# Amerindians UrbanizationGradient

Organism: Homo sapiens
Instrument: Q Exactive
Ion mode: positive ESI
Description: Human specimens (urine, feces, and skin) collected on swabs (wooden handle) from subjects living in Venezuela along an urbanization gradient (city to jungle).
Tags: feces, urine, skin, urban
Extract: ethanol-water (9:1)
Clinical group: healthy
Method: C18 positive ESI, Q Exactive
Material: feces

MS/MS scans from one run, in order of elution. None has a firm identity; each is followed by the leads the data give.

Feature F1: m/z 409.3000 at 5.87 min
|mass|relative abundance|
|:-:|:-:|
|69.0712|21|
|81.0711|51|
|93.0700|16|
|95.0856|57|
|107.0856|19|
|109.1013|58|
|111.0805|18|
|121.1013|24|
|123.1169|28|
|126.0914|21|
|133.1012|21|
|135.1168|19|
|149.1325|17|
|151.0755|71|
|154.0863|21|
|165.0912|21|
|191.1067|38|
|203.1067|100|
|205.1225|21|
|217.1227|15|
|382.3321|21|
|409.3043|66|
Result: By mass alone: 149.1325 C11H17+, 123.1169 C9H15+, 109.1013 C8H13+, 107.0856 C8H11+, 95.0856 C7H11+, 93.0700 C7H9+, 81.0711 C6H9+. Formula: undetermined. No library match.

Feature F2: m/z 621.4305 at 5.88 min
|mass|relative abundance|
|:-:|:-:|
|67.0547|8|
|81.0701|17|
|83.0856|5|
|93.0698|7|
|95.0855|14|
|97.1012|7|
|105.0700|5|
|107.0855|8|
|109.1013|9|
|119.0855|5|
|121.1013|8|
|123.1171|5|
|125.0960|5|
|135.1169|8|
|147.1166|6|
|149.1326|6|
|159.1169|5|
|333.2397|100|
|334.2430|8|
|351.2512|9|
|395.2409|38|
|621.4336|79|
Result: By mass alone: 149.1326 C11H17+, 147.1166 C11H15+, 123.1171 C9H15+, 109.1013 C8H13+, 107.0855 C8H11+, 105.0700 C8H9+, 97.1012 C7H13+, 95.0855 C7H11+, 93.0698 C7H9+, 83.0856 C6H11+, 81.0701 C6H9+, 67.0547 C5H7+. Formula: undetermined. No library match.

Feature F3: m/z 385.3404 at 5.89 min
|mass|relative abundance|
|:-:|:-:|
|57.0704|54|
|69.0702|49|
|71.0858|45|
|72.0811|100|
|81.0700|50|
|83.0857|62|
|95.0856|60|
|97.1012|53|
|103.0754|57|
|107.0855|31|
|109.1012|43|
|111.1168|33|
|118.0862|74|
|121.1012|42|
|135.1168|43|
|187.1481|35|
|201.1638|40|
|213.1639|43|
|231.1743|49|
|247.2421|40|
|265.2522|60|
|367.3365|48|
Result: By mass alone: 118.0862 C5H12NO2+, 111.1168 C8H15+, 109.1012 C8H13+, 107.0855 C8H11+, 97.1012 C7H13+, 95.0856 C7H11+, 83.0857 C6H11+, 81.0700 C6H9+, 72.0811 C4H10N+, 71.0858 C5H11+, 69.0702 C5H9+, 57.0704 C4H9+. Candidate ion formulas, none certain: C22H45N2O3+ (81% of fragment height). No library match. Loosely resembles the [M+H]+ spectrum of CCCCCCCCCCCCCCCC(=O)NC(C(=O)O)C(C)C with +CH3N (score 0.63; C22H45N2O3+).

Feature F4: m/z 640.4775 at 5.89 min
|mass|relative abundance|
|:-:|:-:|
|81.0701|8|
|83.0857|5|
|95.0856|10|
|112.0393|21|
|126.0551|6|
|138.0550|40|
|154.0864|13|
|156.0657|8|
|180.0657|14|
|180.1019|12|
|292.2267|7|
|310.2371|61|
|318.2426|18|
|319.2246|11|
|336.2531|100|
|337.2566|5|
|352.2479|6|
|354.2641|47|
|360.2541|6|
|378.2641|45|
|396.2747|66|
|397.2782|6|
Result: Tentative composition C36H66NO8+. Another ion of the same compound would help confirm this.
Fragment ions: 396.2747 C22H38NO5+; 378.2641 C22H36NO4+; 354.2641 C20H36NO4+; 352.2479 C20H34NO4+; 336.2531 C20H34NO3+; 319.2246 C20H31O3+; 318.2426 C20H32NO2+; 310.2371 C18H32NO3+; 292.2267 C18H30NO2+; 180.1019 C10H14NO2+; 180.0657 C9H10NO3+; 156.0657 C7H10NO3+; 154.0864 C8H12NO2+; 138.0550 C7H8NO2+; 126.0551 C6H8NO2+; 112.0393 C5H6NO2+; 95.0856 C7H11+; 83.0857 C6H11+; 81.0701 C6H9+

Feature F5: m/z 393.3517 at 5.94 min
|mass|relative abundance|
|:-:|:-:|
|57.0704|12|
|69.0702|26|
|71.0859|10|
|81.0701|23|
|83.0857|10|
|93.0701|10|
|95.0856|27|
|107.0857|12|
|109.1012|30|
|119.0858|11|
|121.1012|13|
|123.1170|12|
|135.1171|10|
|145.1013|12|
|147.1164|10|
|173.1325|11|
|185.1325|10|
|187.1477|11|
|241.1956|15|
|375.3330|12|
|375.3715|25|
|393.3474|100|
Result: Candidate ion formulas, none certain: C29H45+ (89% of fragment height). Under C29H45+: peaks explained: 241.1956 C18H25+, 187.1477 C14H19+, 185.1325 C14H17+, 173.1325 C13H17+, 147.1164 C11H15+, 145.1013 C11H13+, 123.1170 C9H15+, 119.0858 C9H11+, 109.1012 C8H13+, 107.0857 C8H11+, 95.0856 C7H11+, 93.0701 C7H9+, 83.0857 C6H11+, 81.0701 C6H9+, 71.0859 C5H11+, 69.0702 C5H9+, 57.0704 C4H9+. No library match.

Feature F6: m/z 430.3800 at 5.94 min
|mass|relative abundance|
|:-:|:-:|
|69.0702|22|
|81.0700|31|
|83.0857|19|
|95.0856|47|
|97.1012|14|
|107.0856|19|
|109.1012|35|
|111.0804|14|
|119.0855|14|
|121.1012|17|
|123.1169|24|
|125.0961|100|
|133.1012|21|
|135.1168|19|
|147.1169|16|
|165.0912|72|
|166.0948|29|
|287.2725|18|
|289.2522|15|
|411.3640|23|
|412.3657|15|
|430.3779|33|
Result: By mass alone: 147.1169 C11H15+, 123.1169 C9H15+, 119.0855 C9H11+, 109.1012 C8H13+, 107.0856 C8H11+, 97.1012 C7H13+, 95.0856 C7H11+, 83.0857 C6H11+, 81.0700 C6H9+, 69.0702 C5H9+. Candidate ion formulas, none certain: C25H53NO2P+ (91% of fragment height). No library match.

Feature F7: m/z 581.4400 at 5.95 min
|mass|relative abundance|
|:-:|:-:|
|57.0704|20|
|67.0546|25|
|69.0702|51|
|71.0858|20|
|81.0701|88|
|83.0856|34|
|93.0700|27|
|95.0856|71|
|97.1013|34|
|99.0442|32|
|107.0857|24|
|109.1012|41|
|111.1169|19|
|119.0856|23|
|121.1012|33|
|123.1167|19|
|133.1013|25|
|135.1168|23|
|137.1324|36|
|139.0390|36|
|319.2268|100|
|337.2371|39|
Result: Candidate ion formulas, none certain: C34H61O7+ (100% of fragment height). If right, neutral C34H60O7, [M+H]+. Under C34H61O7+: fragments: 337.2371 C20H33O4+, 319.2268 C20H31O3+, 139.0390 C7H7O3+, 137.1324 C10H17+, 123.1167 C9H15+, 119.0856 C9H11+, 111.1169 C8H15+, 109.1012 C8H13+, 107.0857 C8H11+, 99.0442 C5H7O2+, 97.1013 C7H13+, 95.0856 C7H11+, 93.0700 C7H9+, 83.0856 C6H11+, 81.0701 C6H9+, 71.0858 C5H11+, 69.0702 C5H9+, 67.0546 C5H7+, 57.0704 C4H9+. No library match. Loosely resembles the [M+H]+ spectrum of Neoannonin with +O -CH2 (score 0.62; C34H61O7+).

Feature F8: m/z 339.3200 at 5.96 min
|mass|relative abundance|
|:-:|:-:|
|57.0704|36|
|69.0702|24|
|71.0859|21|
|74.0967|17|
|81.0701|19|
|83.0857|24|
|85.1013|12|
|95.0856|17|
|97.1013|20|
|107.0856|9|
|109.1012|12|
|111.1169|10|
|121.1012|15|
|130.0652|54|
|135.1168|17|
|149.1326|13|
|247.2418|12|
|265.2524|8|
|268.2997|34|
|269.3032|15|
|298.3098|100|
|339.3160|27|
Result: By mass alone: 130.0652 C9H8N+, 111.1169 C8H15+, 109.1012 C8H13+, 107.0856 C8H11+, 97.1013 C7H13+, 95.0856 C7H11+, 85.1013 C6H13+, 83.0857 C6H11+, 81.0701 C6H9+, 74.0967 C4H12N+, 71.0859 C5H11+, 69.0702 C5H9+, 57.0704 C4H9+. Commonly read as 130.0652 (indole methylene), though other structures fit. Formula: undetermined. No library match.

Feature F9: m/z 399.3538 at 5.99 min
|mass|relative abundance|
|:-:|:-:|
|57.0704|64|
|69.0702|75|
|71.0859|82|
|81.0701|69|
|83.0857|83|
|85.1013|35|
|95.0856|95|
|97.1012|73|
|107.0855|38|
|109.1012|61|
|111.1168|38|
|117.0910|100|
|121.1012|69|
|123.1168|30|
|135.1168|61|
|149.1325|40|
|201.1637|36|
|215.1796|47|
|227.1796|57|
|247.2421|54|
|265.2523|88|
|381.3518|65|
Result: By mass alone: 149.1325 C11H17+, 123.1168 C9H15+, 111.1168 C8H15+, 109.1012 C8H13+, 107.0855 C8H11+, 97.1012 C7H13+, 95.0856 C7H11+, 85.1013 C6H13+, 83.0857 C6H11+, 81.0701 C6H9+, 71.0859 C5H11+, 69.0702 C5H9+, 57.0704 C4H9+. Formula: undetermined. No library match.

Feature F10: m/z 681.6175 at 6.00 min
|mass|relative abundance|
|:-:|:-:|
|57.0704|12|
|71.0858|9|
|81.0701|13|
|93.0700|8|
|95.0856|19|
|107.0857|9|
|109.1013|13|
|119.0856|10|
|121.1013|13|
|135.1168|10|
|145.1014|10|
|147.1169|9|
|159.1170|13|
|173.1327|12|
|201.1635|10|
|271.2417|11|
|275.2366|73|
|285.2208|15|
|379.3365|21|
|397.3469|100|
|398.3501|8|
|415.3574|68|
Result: Candidate ion formulas, none certain: C46H81O3+ (100% of fragment height). If right, neutral C46H80O3, [M+H]+. Under C46H81O3+: peaks explained: 415.3574 C28H47O2+, 397.3469 C28H45O+, 379.3365 C28H43+, 285.2208 C20H29O+, 275.2366 C19H31O+, 271.2417 C20H31+, 201.1635 C15H21+, 173.1327 C13H17+, 159.1170 C12H15+, 147.1169 C11H15+, 145.1014 C11H13+, 119.0856 C9H11+, 109.1013 C8H13+, 107.0857 C8H11+, 95.0856 C7H11+, 93.0700 C7H9+, 81.0701 C6H9+, 71.0858 C5H11+, 57.0704 C4H9+. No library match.

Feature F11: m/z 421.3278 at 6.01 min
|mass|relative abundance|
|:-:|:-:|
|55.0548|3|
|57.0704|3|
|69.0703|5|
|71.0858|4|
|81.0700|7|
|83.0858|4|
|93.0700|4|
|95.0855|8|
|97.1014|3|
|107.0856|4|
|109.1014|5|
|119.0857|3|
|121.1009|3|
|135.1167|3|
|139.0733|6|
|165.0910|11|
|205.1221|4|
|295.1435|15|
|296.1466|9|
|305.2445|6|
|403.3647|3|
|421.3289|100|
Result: By mass alone: 119.0857 C9H11+, 109.1014 C8H13+, 107.0856 C8H11+, 97.1014 C7H13+, 95.0855 C7H11+, 93.0700 C7H9+, 83.0858 C6H11+, 81.0700 C6H9+, 71.0858 C5H11+, 69.0703 C5H9+, 57.0704 C4H9+, 55.0548 C4H7+. Formula: undetermined. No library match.

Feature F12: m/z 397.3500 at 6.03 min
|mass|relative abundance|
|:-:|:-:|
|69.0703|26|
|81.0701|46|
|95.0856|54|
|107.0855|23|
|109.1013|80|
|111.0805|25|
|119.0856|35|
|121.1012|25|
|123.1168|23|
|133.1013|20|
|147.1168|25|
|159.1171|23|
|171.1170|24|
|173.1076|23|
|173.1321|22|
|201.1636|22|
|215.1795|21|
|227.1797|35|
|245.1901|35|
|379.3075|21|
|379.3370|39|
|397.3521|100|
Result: By mass alone: 171.1170 C13H15+, 159.1171 C12H15+, 147.1168 C11H15+, 123.1168 C9H15+, 119.0856 C9H11+, 109.1013 C8H13+, 107.0855 C8H11+, 95.0856 C7H11+, 81.0701 C6H9+, 69.0703 C5H9+. Formula: undetermined. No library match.

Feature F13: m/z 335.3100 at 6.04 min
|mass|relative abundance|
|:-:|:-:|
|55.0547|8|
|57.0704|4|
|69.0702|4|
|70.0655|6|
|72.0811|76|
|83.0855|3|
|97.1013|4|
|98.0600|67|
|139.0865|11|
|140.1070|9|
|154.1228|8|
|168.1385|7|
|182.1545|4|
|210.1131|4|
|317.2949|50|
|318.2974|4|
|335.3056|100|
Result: By mass alone: 97.1013 C7H13+, 72.0811 C4H10N+, 70.0655 C4H8N+, 69.0702 C5H9+, 57.0704 C4H9+, 55.0547 C4H7+. Formula: undetermined. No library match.

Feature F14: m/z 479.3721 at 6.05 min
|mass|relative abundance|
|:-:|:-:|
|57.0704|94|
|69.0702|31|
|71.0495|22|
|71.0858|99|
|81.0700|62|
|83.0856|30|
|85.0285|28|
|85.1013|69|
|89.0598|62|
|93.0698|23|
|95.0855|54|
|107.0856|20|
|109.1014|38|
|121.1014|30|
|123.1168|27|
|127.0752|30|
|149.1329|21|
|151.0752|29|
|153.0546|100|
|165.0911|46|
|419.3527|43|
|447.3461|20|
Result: Tentative composition C29H51O5+.
Fragment ions: 447.3461 C28H47O4+; 419.3527 C27H47O3+; 165.0911 C10H13O2+; 153.0546 C8H9O3+; 151.0752 C9H11O2+; 149.1329 C11H17+; 127.0752 C7H11O2+; 123.1168 C9H15+; 109.1014 C8H13+; 107.0856 C8H11+; 95.0855 C7H11+; 93.0698 C7H9+; 85.1013 C6H13+; 85.0285 C4H5O2+; 83.0856 C6H11+; 81.0700 C6H9+; 71.0858 C5H11+; 71.0495 C4H7O+; 69.0702 C5H9+; 57.0704 C4H9+

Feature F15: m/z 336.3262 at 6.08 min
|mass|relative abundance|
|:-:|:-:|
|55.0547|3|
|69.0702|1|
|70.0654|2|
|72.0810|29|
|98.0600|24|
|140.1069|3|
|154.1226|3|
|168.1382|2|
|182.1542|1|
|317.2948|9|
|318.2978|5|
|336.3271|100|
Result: C22H42NO+; most likely C22H41NO as [M+H]+. No structure assigned. Likely class: Pyrrolidines.
Fragment ions: 336.3271 precursor; 182.1542 C11H20NO+; 168.1382 C10H18NO+; 154.1226 C9H16NO+; 140.1069 C8H14NO+; 98.0600 C5H8NO+; 72.0810 C4H10N+; 70.0654 C4H8N+; 69.0702 C5H9+; 55.0547 C4H7+

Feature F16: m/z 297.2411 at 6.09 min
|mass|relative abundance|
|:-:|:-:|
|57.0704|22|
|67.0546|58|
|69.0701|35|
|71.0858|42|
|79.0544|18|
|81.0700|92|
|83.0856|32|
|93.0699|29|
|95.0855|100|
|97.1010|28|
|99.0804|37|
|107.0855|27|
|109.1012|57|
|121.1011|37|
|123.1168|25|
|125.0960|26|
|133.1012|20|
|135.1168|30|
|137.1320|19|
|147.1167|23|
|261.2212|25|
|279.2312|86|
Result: Composition C18H33O3+; not identified further. A better scan would help confirm this.
Fragment ions: 279.2312 C18H31O2+; 261.2212 C18H29O+; 147.1167 C11H15+; 137.1320 C10H17+; 125.0960 C8H13O+; 123.1168 C9H15+; 109.1012 C8H13+; 107.0855 C8H11+; 99.0804 C6H11O+; 97.1010 C7H13+; 95.0855 C7H11+; 93.0699 C7H9+; 83.0856 C6H11+; 81.0700 C6H9+; 79.0544 C6H7+; 71.0858 C5H11+; 69.0701 C5H9+; 67.0546 C5H7+; 57.0704 C4H9+

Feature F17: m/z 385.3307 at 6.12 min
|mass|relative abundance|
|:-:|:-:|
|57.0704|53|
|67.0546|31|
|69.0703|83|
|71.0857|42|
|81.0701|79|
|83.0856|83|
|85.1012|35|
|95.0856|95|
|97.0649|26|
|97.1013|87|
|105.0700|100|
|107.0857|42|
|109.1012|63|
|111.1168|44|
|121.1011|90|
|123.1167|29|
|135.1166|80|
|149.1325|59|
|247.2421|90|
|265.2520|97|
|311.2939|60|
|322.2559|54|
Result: Probably MG 20:1, C23H44O4, as [M+H]+.
Fragment ions: 311.2939 C20H39O2+; 265.2520 C18H33O+; 149.1325 C11H17+; 123.1167 C9H15+; 111.1168 C8H15+; 109.1012 C8H13+; 107.0857 C8H11+; 105.0700 C8H9+; 97.1013 C7H13+; 97.0649 C6H9O+; 95.0856 C7H11+; 85.1012 C6H13+; 83.0856 C6H11+; 81.0701 C6H9+; 71.0857 C5H11+; 69.0703 C5H9+; 67.0546 C5H7+; 57.0704 C4H9+

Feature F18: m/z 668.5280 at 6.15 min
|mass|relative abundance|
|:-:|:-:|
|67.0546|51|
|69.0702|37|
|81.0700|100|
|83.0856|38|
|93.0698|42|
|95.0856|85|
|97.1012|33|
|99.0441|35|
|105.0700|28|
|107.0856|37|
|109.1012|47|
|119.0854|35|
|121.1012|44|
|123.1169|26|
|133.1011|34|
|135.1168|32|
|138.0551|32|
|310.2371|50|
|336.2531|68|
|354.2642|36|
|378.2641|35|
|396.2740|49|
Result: By mass alone: 123.1169 C9H15+, 119.0854 C9H11+, 109.1012 C8H13+, 107.0856 C8H11+, 105.0700 C8H9+, 97.1012 C7H13+, 95.0856 C7H11+, 93.0698 C7H9+, 83.0856 C6H11+, 81.0700 C6H9+, 69.0702 C5H9+, 67.0546 C5H7+. Candidate ion formulas, none certain: C42H70NO5+ (100% of fragment height). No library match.

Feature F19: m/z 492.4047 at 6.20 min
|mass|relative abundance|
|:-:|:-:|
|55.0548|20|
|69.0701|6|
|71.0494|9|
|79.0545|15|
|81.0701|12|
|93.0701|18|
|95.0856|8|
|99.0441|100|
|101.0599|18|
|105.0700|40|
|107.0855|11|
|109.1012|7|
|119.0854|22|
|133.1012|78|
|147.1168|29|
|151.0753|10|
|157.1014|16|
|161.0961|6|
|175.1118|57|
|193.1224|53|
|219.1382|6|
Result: Tentative composition C30H54NO4+. Another ion of the same compound would help confirm this.
Fragment ions: 219.1382 C14H19O2+; 193.1224 C12H17O2+; 175.1118 C12H15O+; 161.0961 C11H13O+; 157.1014 C12H13+; 151.0753 C9H11O2+; 147.1168 C11H15+; 119.0854 C9H11+; 109.1012 C8H13+; 107.0855 C8H11+; 105.0700 C8H9+; 101.0599 C5H9O2+; 99.0441 C5H7O2+; 95.0856 C7H11+; 93.0701 C7H9+; 81.0701 C6H9+; 79.0545 C6H7+; 71.0494 C4H7O+; 69.0701 C5H9+; 55.0548 C4H7+

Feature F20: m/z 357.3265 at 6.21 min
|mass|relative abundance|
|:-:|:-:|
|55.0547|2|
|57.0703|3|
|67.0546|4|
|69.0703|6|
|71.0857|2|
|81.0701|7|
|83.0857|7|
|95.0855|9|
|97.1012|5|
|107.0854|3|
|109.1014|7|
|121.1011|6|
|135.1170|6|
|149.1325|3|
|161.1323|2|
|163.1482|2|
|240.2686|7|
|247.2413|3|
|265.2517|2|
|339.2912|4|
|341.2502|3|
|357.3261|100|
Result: By mass alone: 163.1482 C12H19+, 161.1323 C12H17+, 149.1325 C11H17+, 109.1014 C8H13+, 107.0854 C8H11+, 97.1012 C7H13+, 95.0855 C7H11+, 83.0857 C6H11+, 81.0701 C6H9+, 71.0857 C5H11+, 69.0703 C5H9+, 67.0546 C5H7+, 57.0703 C4H9+, 55.0547 C4H7+. Candidate ion formulas, none certain: C24H41N2+ (92% of fragment height). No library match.

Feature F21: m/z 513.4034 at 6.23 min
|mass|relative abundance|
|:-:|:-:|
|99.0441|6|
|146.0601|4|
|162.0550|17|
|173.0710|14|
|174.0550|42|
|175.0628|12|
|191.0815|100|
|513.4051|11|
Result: Candidate ion formulas, none certain: C32H53N2O3+ (96% of fragment height). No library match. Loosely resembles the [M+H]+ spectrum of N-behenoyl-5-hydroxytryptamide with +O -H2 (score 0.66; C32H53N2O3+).

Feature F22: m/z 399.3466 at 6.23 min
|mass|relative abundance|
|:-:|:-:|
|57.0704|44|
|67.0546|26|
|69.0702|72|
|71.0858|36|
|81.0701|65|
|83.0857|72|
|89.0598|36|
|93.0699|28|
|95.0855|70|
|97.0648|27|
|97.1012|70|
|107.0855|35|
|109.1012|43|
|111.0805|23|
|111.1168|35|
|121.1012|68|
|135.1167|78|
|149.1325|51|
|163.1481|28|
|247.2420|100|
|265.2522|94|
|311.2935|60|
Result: C24H47O4+; most likely C24H46O4 as [M+H]+. No structure assigned.
Fragment ions: 311.2935 C20H39O2+; 265.2522 C18H33O+; 163.1481 C12H19+; 149.1325 C11H17+; 111.1168 C8H15+; 111.0805 C7H11O+; 109.1012 C8H13+; 107.0855 C8H11+; 97.1012 C7H13+; 97.0648 C6H9O+; 95.0855 C7H11+; 93.0699 C7H9+; 83.0857 C6H11+; 81.0701 C6H9+; 71.0858 C5H11+; 69.0702 C5H9+; 67.0546 C5H7+; 57.0704 C4H9+
